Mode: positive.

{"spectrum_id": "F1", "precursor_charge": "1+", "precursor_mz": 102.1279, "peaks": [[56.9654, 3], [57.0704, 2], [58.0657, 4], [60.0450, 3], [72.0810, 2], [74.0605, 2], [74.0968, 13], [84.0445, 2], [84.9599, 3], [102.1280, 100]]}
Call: Likely Triethylamine, CCN(CC)CC (C6H15N, [M+H]+). Likely class: Organonitrogen compounds. (p = 0.74). RT = 1.6 min.
Peak assignments: 102.1280 C6H16N+ (precursor); 74.0968 C4H12N+ (C2H4 lost); 72.0810 C4H10N+ (C2H6 lost); 58.0657 C3H8N+ (C3H8 lost); 57.0704 C4H9+ (C2H7N lost)
Possible structures for C6H15N [M+H]+ (probability): Triethylamine, CCN(CC)CC, p=74%; something else, p=26%

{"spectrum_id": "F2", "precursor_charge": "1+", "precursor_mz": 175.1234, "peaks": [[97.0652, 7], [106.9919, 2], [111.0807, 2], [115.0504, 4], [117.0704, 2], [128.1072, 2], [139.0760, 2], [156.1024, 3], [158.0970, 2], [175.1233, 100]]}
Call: Ion C11H15N2+, likely [M+H]+ of C11H14N2; structure open. RT = 1.7 min

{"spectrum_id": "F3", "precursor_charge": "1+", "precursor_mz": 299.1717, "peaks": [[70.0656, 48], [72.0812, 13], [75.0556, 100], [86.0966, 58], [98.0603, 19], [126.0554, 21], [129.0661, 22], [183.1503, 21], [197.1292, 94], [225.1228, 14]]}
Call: Ion C13H23N4O4+, likely [M+H]+ of C13H22N4O4; structure open. (p = 0.85). RT = 1.2 min.
Peak assignments: 197.1292 C10H17N2O2+; 183.1503 C10H19N2O+; 129.0661 C5H9N2O2+; 126.0554 C6H8NO2+; 98.0603 C5H8NO+; 86.0966 C5H12N+; 75.0556 C2H7N2O+; 72.0812 C4H10N+; 70.0656 C4H8N+

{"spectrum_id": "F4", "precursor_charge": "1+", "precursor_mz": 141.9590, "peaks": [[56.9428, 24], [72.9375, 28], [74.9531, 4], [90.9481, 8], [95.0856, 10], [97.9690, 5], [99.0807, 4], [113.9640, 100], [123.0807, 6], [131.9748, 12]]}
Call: Probably not a sample metabolite as such: iron adduct ion, FeC3H4NO2+. (p = 0.97). RT = 1.6 min

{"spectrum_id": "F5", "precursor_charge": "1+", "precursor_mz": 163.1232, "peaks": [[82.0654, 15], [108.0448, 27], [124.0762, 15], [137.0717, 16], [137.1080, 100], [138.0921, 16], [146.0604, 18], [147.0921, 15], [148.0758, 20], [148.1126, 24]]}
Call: The ion is C10H15N2+. This scan alone may not settle the call. RT = 1.3 min

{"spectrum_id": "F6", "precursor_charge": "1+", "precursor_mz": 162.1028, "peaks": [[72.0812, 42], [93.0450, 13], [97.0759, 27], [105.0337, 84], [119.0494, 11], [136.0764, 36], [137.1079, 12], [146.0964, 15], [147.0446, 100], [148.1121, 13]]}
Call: Ion formula probably C9H12N3+. This scan alone may not settle the call. Much of the strong signal is not assigned to this ion. RT = 1.2 min

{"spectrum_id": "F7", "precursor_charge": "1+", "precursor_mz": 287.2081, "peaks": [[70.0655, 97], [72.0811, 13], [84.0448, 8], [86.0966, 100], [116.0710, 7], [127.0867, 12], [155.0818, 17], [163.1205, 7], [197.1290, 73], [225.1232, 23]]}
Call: Tentative formulas, best first: C13H27N4O3+, score 0.83. Top candidate: [M+H]+ of C13H26N4O3. If C13H27N4O3+: peaks explained: 197.1290 C10H17N2O2+, 155.0818 C7H11N2O2+, 127.0867 C6H11N2O+, 116.0710 C5H10NO2+, 86.0966 C5H12N+, 84.0448 C4H6NO+, 72.0811 C4H10N+, 70.0655 C4H8N+. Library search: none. RT = 1.4 min

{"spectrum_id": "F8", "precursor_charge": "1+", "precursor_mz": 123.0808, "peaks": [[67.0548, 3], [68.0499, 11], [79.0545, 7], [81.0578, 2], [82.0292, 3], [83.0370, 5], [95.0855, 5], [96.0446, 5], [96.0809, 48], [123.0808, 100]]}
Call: Ion C8H11O+, likely [M+H]+ of C8H10O; structure open. RT = 1.7 min

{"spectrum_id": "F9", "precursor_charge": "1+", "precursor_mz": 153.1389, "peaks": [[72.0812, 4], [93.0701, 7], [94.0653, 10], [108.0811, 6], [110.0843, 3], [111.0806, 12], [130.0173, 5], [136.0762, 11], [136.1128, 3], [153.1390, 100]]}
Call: The ion is C9H17N2+. (p = 0.91). RT = 1.7 min.
Peak assignments: 153.1390 C9H17N2+ (precursor); 136.1128 C9H14N+ (NH3 lost); 108.0811 C7H10N+ (C2H7N lost); 94.0653 C6H8N+ (C3H9N lost); 93.0701 C7H9+ (C2H8N2 lost); 72.0812 C4H10N+ (C5H7N lost)

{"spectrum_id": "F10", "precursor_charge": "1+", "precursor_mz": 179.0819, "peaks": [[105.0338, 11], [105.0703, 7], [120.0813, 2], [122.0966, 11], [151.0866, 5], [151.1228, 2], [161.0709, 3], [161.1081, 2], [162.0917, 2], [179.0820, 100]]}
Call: Ion formula probably C9H11N2O2+. (p = 0.82). RT = 1.4 min.
Peak assignments: 179.0820 C9H11N2O2+ (precursor); 161.0709 C9H9N2O+ (H2O lost); 151.0866 C8H11N2O+ (CO lost); 120.0813 C8H10N+ (CHNO2 lost); 105.0703 C8H9+ (CH2N2O2 lost); 105.0338 C7H5O+ (C2H6N2O lost)

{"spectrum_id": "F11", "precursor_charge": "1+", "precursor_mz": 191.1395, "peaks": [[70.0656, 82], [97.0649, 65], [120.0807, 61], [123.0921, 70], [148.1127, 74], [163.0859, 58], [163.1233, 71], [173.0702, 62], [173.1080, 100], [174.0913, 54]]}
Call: Ion formula probably C8H19N2O3+. This scan alone may not settle the call. RT = 1.2 min

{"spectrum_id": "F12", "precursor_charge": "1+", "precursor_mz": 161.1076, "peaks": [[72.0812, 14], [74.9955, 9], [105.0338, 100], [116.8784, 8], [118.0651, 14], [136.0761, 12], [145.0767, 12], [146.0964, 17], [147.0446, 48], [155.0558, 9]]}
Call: Ion formula probably C10H13N2+. Much of the strong signal is not assigned to this ion. RT = 1.2 min

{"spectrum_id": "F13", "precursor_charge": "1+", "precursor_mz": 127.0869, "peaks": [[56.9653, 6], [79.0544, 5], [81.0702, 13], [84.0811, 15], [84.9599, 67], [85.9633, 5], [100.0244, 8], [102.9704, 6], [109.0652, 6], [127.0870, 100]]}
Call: Ion formula probably C6H11N2O+. RT = 1.6 min

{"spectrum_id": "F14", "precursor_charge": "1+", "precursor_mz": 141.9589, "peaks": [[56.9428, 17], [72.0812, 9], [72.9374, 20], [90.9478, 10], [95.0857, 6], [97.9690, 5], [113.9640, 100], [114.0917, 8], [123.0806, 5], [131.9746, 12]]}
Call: Probably not a sample metabolite as such: iron adduct ion, FeC3H4NO2+. (p = 0.97). RT = 1.2 min

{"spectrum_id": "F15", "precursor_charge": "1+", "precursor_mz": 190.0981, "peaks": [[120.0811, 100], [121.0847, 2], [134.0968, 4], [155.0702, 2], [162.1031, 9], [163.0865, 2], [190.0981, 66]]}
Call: Ion formula probably C10H12N3O+. This scan alone may not settle the call. (p = 0.89). RT = 1.3 min.
Peak assignments: 190.0981 C10H12N3O+ (precursor); 162.1031 C9H12N3+ (CO lost); 134.0968 C9H12N+ (CN2O lost); 120.0811 C8H10N+ (C2H2N2O lost)

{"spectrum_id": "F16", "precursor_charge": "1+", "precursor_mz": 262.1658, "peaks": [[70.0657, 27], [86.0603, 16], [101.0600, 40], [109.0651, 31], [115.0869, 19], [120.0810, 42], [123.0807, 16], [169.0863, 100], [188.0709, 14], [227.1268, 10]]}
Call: Ion formula probably C12H24NO5+. (p = 0.68). RT = 1.6 min.
Peak assignments: 169.0863 C9H13O3+ (C3H11NO2 lost); 109.0651 C7H9O+; 101.0600 C5H9O2+

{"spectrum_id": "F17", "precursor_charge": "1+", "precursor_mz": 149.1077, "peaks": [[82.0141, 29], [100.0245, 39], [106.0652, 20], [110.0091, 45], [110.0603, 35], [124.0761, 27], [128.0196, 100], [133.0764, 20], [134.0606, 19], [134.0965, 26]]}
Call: Ion formula probably C9H13N2+. This scan alone may not settle the call. Much of the strong signal is not assigned to this ion. RT = 1.2 min

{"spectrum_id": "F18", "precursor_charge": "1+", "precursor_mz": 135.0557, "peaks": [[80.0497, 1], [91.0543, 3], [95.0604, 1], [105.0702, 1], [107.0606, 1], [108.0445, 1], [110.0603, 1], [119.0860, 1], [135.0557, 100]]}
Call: The ion is C7H7N2O+. RT = 1.2 min

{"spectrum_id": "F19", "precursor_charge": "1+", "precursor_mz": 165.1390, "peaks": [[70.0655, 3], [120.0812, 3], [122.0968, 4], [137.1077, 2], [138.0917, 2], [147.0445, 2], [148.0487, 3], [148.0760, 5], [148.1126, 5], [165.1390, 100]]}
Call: The ion is C10H17N2+. RT = 1.5 min

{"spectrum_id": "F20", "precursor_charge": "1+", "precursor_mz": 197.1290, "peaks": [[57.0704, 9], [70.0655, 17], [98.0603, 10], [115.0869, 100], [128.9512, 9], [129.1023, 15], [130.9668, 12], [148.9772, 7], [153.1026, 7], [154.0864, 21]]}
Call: Ion formula probably C10H17N2O2+. (p = 0.76). RT = 1.6 min.
Peak assignments: 154.0864 C8H12NO2+ (C2H5N lost); 153.1026 C8H13N2O+ (C2H4O lost); 129.1023 C6H13N2O+ (C4H4O lost); 115.0869 C5H11N2O+ (C5H6O lost); 98.0603 C5H8NO+ (C5H9NO lost); 70.0655 C4H8N+; 57.0704 C4H9+

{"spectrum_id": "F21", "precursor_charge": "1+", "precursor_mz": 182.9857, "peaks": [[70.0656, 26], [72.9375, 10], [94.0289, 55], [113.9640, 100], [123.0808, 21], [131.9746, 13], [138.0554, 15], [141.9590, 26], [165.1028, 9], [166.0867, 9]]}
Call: Probably not a sample metabolite as such: iron adduct ion, FeC5H7N2O2+. (p = 0.70). RT = 1.3 min

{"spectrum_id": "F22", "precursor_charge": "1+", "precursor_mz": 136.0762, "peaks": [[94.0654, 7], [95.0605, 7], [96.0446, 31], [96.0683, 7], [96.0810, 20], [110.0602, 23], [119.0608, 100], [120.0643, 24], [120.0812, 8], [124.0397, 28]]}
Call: Ion formula probably C8H10NO+. Much of the strong signal is not assigned to this ion. RT = 1.3 min

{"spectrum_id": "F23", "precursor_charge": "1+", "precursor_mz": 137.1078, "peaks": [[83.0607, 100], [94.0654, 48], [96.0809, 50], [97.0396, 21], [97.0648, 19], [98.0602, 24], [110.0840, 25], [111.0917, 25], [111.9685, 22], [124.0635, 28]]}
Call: Ion formula probably C8H13N2+. (p = 0.77). RT = 1.2 min.
Peak assignments: 111.0917 C6H11N2+ (C2H2 lost); 96.0809 C6H10N+ (C2H3N lost); 94.0654 C6H8N+ (C2H5N lost); 83.0607 C4H7N2+ (C4H6 lost)

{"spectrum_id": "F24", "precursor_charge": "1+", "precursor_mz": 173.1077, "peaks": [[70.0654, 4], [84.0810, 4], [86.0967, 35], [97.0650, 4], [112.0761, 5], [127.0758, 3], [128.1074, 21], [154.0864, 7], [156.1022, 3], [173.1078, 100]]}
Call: Ion formula probably C11H13N2+. RT = 1.6 min

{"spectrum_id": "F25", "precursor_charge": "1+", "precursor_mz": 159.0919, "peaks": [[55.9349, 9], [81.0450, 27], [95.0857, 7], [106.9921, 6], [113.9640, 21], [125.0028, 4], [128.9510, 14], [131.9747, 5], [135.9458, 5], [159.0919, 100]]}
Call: Ion C10H11N2+, likely [M+H]+ of C10H10N2; structure open. RT = 1.6 min

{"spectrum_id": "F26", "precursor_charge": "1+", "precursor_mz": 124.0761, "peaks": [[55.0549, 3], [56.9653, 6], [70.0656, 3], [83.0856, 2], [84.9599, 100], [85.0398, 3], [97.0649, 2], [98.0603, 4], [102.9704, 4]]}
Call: Ion formula probably C7H10NO+. This scan alone may not settle the call. Much of the strong signal is not assigned to this ion. RT = 1.8 min

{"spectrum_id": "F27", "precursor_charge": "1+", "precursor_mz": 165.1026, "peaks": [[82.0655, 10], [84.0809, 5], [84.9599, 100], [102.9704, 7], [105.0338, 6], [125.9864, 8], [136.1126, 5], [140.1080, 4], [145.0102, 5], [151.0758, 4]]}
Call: Ion formula probably C9H13N2O+. This ion alone may not settle the call. Much of the strong signal is not assigned to this ion. RT = 1.8 min

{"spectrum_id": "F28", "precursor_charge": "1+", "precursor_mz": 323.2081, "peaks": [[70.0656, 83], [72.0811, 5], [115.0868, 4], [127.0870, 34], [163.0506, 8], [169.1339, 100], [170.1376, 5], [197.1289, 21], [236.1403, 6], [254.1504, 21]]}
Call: Ion C16H27N4O3+, likely [M+H]+ of C16H26N4O3; structure open. (p = 0.85). RT = 1.2 min.
Peak assignments: 254.1504 C12H20N3O3+ (C4H7N lost); 236.1403 C12H18N3O2+ (C4H9NO lost); 197.1289 C10H17N2O2+; 169.1339 C9H17N2O+; 163.0506 C8H7N2O2+; 127.0870 C6H11N2O+; 115.0868 C5H11N2O+; 72.0811 C4H10N+; 70.0656 C4H8N+

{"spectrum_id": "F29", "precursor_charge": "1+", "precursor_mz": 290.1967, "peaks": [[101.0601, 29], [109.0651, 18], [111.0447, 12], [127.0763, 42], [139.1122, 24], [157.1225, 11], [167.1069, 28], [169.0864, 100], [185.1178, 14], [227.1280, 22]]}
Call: Ion formula probably C14H28NO5+. (p = 0.55). RT = 1.5 min.
Peak assignments: 227.1280 C12H19O4+ (C2H9NO lost); 185.1178 C10H17O3+; 157.1225 C9H17O2+; 139.1122 C9H15O+; 127.0763 C7H11O2+; 111.0447 C6H7O2+; 109.0651 C7H9O+; 101.0601 C5H9O2+

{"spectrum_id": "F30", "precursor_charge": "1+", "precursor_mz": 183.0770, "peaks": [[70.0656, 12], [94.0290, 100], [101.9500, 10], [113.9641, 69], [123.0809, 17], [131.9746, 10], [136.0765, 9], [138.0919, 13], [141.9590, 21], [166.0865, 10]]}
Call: Ion C8H11N2O3+, likely [M+H]+ of C8H10N2O3; structure open. RT = 1.3 min

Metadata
Organism or sample type: Homo sapiens
Mass spectrometer: Q Exactive
Study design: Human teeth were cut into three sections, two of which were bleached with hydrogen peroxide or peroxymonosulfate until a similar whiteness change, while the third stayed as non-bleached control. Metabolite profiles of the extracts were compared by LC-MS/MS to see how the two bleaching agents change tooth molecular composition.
Treatment: peroxymonosulfate bleaching
Method: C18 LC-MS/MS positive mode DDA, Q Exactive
Material: tooth crown (enamel and dentin)
Dataset: phase 3 300 human teeth samples
